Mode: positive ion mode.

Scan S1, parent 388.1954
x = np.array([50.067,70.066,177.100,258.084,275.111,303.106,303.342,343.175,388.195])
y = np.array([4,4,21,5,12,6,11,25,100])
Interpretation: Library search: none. No confident formula. Precursor loses CH3NO to 343.175. Low-mass fragments fit 70.066 C4H8N+. Elutes at 107 s.

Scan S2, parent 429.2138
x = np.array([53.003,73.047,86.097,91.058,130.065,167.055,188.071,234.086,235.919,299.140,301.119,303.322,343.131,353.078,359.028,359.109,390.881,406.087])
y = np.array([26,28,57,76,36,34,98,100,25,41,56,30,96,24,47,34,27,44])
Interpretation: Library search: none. No confident formula. Low-mass fragments fit 130.065 C9H8N+, 86.097 C5H12N+. Elutes at 152 s.

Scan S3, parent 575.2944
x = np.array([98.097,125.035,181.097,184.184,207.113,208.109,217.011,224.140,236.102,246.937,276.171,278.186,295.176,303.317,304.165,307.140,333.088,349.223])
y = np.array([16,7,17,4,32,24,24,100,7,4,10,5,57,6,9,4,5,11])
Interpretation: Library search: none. No confident formula. Low-mass fragments fit 125.035 C5H5N2O2+, 98.097 C6H12N+. Elutes at 141 s.

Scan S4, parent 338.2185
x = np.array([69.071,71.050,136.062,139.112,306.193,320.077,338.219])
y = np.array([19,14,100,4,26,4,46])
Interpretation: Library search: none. Tentative formulas, best first: C16H28N5O3+ (78% of fragment height). The first would be C16H27N5O3 as [M+H]+. Assuming C16H28N5O3+: peaks explained: 306.193 C15H24N5O2+, 136.062 C5H6N5+, 71.050 C4H7O+, 69.071 C5H9+. Precursor loses CH4O to 306.193. Elutes at 134 s.

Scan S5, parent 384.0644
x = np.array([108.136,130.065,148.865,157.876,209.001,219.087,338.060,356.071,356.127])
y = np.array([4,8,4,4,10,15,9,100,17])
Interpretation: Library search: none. No confident formula. Precursor loses CO to 356.071. Low-mass fragments fit 130.065 C9H8N+. Elutes at 117 s.

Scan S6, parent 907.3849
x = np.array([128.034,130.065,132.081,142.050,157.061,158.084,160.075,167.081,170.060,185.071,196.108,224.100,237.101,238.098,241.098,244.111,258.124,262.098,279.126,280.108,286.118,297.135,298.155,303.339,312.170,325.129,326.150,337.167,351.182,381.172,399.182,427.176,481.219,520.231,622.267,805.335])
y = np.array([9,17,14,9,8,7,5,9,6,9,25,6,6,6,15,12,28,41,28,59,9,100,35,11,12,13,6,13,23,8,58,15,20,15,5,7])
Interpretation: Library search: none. No confident formula. Low-mass fragments fit 157.061 C6H9N2O3+, 142.050 C6H8NO3+, 132.081 C9H10N+, 130.065 C9H8N+, 128.034 C5H6NO3+. Elutes at 168 s.

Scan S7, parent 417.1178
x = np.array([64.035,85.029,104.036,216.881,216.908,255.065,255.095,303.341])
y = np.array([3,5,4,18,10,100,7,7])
label = ["","C4H5O2+","","","","C15H11O4+","",""]
Interpretation: Tentatively Daidzin, O=c1c(-c2ccc(O)cc2)coc2cc(OC3OC(CO)C(O)C(O)C3O)ccc12 or a related isomer (C21H20O9, [M+H]+). Elutes at 90 s.
Possible structures for C21H20O9 [M+H]+ (probability): Daidzin, O=c1c(-c2ccc(O)cc2)coc2cc(OC3OC(CO)C(O)C(O)C3O)ccc12: 45%; not listed: 55%

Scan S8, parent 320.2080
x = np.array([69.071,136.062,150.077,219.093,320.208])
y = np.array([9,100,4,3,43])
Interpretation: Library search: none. Tentative formulas, best first: C16H26N5O2+ (50% of fragment height). Low-mass fragments fit 136.062 C5H6N5+. Elutes at 143 s.

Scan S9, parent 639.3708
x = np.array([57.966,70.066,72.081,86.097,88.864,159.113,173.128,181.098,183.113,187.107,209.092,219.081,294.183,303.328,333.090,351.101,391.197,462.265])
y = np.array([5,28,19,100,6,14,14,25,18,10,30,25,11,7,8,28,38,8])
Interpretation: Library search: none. No confident formula. Low-mass fragments fit 86.097 C5H12N+, 72.081 C4H10N+. Elutes at 157 s.

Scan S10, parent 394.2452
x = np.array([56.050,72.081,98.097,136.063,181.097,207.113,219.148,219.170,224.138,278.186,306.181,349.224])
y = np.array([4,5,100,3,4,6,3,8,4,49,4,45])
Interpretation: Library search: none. No confident formula. Precursor loses CH3NO to 349.224. Low-mass fragments fit 98.097 C6H12N+. Elutes at 118 s.

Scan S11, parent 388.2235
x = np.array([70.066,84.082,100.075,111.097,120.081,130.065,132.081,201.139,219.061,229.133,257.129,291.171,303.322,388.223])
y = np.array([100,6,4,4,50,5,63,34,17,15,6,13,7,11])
label = ["C4H8N+","C5H10N+","C5H10NO+","","C8H10N+","C9H8N+","C9H10N+","C13H17N2+","","C14H17N2O+","C15H17N2O2+","C16H23N2O3+ (loss of C5H7NO)","","C21H30N3O4+ (precursor)"]
Interpretation: Best ion formula, uncertain: C21H30N3O4+. Elutes at 138 s.

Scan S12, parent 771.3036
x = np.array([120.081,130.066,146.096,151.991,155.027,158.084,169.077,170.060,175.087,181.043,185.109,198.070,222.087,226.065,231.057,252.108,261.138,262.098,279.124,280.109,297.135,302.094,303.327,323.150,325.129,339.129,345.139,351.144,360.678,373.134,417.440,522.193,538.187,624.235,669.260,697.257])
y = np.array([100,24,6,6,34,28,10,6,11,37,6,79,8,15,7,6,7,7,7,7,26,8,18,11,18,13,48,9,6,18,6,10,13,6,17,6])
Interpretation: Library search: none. No confident formula. Low-mass fragments fit 130.066 C9H8N+, 120.081 C8H10N+. Elutes at 145 s.

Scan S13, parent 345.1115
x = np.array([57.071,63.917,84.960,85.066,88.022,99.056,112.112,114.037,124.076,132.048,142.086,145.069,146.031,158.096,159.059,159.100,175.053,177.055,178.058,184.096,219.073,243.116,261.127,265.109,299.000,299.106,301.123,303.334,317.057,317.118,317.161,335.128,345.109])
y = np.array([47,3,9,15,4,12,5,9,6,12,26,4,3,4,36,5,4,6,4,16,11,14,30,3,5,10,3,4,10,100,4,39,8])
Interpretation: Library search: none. No confident formula. Precursor loses CO to 317.118. Low-mass fragments fit 142.086 C7H12NO2+, 124.076 C7H10NO+, 99.056 C4H7N2O+. Elutes at 138 s.

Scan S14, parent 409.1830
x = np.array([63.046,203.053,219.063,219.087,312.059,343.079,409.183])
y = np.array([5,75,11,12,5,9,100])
label = ["","C6H12NaO6+","C10H12NaO4+","C9H15O6+","","","C19H30NaO8+ (precursor)"]
Interpretation: Best ion formula, uncertain: C19H30NaO8+. Elutes at 98 s.
Possible structures for C19H30O8 [M+Na]+ (probability): Citroside A, CC(=O)C=C=C1C(C)(C)CC(O)CC1(C)OC1OC(CO)C(O)C(O)C1O: 22%; not listed: 78%

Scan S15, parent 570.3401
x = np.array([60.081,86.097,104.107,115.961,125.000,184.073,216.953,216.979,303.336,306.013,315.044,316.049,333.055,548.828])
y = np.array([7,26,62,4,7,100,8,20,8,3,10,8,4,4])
label = ["C3H10N+","C5H12N+","C5H14NO+","","C2H6O4P+","C5H15NO4P+","","C6H4NO6P+•","","","","","",""]
Interpretation: A weak lead: LPC 18:1;O3, C26H52NO10P, [M+H]+. Elutes at 161 s.

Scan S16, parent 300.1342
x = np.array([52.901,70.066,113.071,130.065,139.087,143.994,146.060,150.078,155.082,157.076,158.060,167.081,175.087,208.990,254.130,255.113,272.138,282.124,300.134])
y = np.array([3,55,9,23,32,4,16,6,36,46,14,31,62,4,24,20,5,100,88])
label = ["","C4H8N+","C5H9N2O+","C9H8N+","C7H11N2O+","","C9H8NO+","","C7H11N2O2+","C10H9N2+","C10H8NO+","C8H11N2O2+","C10H11N2O+","","C15H16N3O+ (loss of CH2O2)","C15H15N2O2+ (loss of CH3NO)","","C16H16N3O2+ (loss of H2O)","C16H18N3O3+ (precursor)"]
Interpretation: Tentatively O=C1C2CC3(O)c4ccccc4NC3N2C(=O)C2CCCN12 or a related isomer (C16H17N3O3, [M+H]+). Likely class: Indoles and derivatives. Elutes at 90 s.
Possible structures for C16H17N3O3 [M+H]+ (probability): O=C1C2CC3(O)c4ccccc4NC3N2C(=O)C2CCCN12: 52%; not listed: 48%

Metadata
Organism listed for the study: Staphylococcus
Instrument: Q Exactive HF
Preparation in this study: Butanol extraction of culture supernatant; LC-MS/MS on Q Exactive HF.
Study design: Butanol-extracted peptides from bacterial culture supernatants of Staphylococcus were analysed by non-targeted LC-MS/MS. The design includes heterologous expression of an antimicrobial peptide gene cluster and knockouts of individual cluster genes, plus cultures in different media.
Project: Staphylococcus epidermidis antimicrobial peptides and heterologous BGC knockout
Tags: Antimicrobial Peptides, Non-targeted Metabolomics
